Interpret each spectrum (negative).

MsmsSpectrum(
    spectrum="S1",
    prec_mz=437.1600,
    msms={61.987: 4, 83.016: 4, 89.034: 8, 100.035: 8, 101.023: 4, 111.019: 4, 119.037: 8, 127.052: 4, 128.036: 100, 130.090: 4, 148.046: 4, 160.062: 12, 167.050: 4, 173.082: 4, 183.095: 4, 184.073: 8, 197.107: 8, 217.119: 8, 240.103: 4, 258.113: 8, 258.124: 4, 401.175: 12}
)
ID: Ranked ion formulas (unconfirmed): C17H29N2O9S-, score 0.13. Observed at 4.7 min.

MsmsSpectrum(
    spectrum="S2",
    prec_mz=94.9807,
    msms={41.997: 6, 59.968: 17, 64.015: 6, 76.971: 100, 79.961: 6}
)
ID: Best ion formula, uncertain: CH3O3S-. Estimated probability 0.72. The spectrum may be mixed. Observed at 4.7 min.
Structure candidates for CH4O3S [M-H]-, most likely first: Methanesulfonic acid, CS(=O)(=O)O (0.05); C=S(=O)(O)O (0.05); something else (0.90)
Fragment ions: 76.971: CHO2S-

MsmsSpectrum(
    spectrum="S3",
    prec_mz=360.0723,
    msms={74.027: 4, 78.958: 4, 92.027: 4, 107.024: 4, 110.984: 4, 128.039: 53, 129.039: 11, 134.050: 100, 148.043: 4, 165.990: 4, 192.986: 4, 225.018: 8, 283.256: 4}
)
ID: [M-H]- of C11H16N5O7P; best candidate, uncertain: COP(=O)(O)OCC1OC(n2cnc3c(N)ncnc32)C(O)C1O. Class: Purine nucleotides. This scan alone may not settle the call. Estimated probability 0.68. Observed at 4.7 min.
Structure candidates for C11H16N5O7P [M-H]-, most likely first: COP(=O)(O)OCC1OC(n2cnc3c(N)ncnc32)C(O)C1O (0.68); COP(=O)(O)OC1C(CO)OC(n2cnc3c(N)ncnc32)C1O (0.03); something else (0.29)

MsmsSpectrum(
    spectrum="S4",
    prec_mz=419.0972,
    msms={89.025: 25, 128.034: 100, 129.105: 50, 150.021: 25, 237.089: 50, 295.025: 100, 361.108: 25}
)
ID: By mass alone: 129.105 C6H13N2O-, 89.025 C3H5O3-. Commonly read as 89.025 (lactate), though other structures fit. The spectrum may be mixed. Observed at 4.7 min.

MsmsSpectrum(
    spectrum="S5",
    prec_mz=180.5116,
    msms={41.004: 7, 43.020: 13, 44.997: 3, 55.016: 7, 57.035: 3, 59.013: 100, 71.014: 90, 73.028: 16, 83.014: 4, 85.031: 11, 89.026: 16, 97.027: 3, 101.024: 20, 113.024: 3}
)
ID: Not annotated. The spectrum may be mixed. Observed at 4.7 min.

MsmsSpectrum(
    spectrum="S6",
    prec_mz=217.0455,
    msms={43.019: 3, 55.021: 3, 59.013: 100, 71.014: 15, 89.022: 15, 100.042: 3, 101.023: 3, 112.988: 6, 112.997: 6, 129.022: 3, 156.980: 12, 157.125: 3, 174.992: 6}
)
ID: By mass alone: 71.014 C3H3O2-, 59.013 C2H3O2-. Observed at 4.7 min.

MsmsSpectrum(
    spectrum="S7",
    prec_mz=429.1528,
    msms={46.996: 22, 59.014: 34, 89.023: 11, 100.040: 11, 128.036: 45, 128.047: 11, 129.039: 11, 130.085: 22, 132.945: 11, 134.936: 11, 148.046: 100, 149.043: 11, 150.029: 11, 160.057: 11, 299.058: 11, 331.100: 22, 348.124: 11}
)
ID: By mass alone: 89.023 C3H5O3-, 59.014 C2H3O2-. The spectrum may be mixed. Observed at 4.7 min.

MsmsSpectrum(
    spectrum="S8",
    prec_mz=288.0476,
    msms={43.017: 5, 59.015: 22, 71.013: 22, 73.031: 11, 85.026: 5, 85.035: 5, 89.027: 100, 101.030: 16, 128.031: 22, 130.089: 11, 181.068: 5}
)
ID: By mass alone: 130.089 C6H12NO2-, 71.013 C3H3O2-, 59.015 C2H3O2-. Observed at 4.7 min.

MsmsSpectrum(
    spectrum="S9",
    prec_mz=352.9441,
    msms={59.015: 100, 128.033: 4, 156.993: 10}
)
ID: Probably not a sample metabolite as such: salt cluster ion, C6H12O10PK2-. Estimated probability 0.95. Observed at 4.7 min.

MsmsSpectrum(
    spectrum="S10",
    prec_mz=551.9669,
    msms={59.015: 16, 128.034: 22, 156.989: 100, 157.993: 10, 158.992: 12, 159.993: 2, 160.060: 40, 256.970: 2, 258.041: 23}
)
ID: Ranked ion formulas (unconfirmed): C16H11NO19P-, score 0.08. By mass alone: 59.015 C2H3O2-. Observed at 4.8 min.

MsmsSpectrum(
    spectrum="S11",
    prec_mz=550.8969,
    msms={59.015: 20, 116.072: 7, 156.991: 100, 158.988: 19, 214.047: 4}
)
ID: By mass alone: 116.072 C5H10NO2-, 59.015 C2H3O2-. Observed at 4.9 min.

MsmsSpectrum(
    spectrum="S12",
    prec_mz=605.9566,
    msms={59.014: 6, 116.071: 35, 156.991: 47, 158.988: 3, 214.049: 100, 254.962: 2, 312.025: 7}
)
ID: By mass alone: 116.071 C5H10NO2-, 59.014 C2H3O2-. Observed at 4.9 min.

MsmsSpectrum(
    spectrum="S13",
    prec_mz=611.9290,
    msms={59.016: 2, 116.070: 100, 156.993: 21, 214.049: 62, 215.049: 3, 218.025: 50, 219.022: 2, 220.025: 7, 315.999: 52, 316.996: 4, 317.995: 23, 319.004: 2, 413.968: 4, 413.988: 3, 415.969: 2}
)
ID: Ranked ion formulas (unconfirmed): C13H12NO23P2-, score 0.24. By mass alone: 116.070 C5H10NO2-. Observed at 4.9 min.

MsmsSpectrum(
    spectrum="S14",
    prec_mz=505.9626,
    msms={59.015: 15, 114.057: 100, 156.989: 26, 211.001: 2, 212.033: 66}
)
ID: By mass alone: 114.057 C5H8NO2-, 59.015 C2H3O2-. Observed at 4.9 min.

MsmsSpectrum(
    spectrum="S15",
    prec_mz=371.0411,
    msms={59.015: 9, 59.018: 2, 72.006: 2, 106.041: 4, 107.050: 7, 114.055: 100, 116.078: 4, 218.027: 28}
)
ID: Ranked ion formulas (unconfirmed): C16H11ClF3N2O3-, score 0.36. By mass alone: 59.015 C2H3O2-. Observed at 5.0 min.

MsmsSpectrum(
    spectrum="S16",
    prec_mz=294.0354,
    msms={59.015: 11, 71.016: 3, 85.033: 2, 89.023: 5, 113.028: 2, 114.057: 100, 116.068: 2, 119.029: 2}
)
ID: By mass alone: 114.057 C5H8NO2-, 59.015 C2H3O2-. Observed at 5.0 min.

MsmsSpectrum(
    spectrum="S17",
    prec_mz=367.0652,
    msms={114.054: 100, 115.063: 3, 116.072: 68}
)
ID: Ranked ion formulas (unconfirmed): C10H16N4O9P-, score 0.11. By mass alone: 116.072 C5H10NO2-. Observed at 5.0 min.

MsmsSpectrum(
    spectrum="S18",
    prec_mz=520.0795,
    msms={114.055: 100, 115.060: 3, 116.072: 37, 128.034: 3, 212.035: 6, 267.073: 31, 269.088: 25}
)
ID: Ranked ion formulas (unconfirmed): C27H19ClNO8-, score 0.09. By mass alone: 116.072 C5H10NO2-. Observed at 5.0 min.

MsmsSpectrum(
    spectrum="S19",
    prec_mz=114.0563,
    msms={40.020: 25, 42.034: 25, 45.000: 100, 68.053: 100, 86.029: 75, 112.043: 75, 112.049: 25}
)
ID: By mass alone: 42.034 C2H4N-, 40.020 C2H2N-. Observed at 5.0 min.

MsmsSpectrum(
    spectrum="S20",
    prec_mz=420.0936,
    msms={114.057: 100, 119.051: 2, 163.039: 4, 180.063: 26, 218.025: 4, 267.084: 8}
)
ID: By mass alone: 114.057 C5H8NO2-. Observed at 5.0 min.

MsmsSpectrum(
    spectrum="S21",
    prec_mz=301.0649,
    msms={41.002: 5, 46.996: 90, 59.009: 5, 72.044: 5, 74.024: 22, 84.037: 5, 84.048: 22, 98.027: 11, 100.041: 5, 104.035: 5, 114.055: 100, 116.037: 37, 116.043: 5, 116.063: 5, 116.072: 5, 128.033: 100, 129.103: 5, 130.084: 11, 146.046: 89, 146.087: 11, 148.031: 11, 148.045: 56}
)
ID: By mass alone: 116.072 C5H10NO2-, 104.035 C3H6NO3-, 100.041 C4H6NO2-, 74.024 C2H4NO2-, 72.044 C3H6NO-, 41.002 C2HO-. Commonly read as 74.024 (glycinate), though other structures fit. Observed at 5.0 min.

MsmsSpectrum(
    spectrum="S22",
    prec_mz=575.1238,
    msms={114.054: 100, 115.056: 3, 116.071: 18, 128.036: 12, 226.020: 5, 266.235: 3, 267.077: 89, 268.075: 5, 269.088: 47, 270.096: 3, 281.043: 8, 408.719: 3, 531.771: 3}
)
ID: By mass alone: 116.071 C5H10NO2-. Observed at 5.0 min.

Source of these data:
Species: Homo sapiens
MS platform: ABI Sciex 6600 TripleTOF
This injection: strain: PLC/PRF/5 (PLC) hepatocellular carcinoma cell line; genotype: wild type; material: Cultured cells; chromatography: HILIC; ACQUITY UPLC BEH Amide (100 x 2.1mm,1.7um)
Project: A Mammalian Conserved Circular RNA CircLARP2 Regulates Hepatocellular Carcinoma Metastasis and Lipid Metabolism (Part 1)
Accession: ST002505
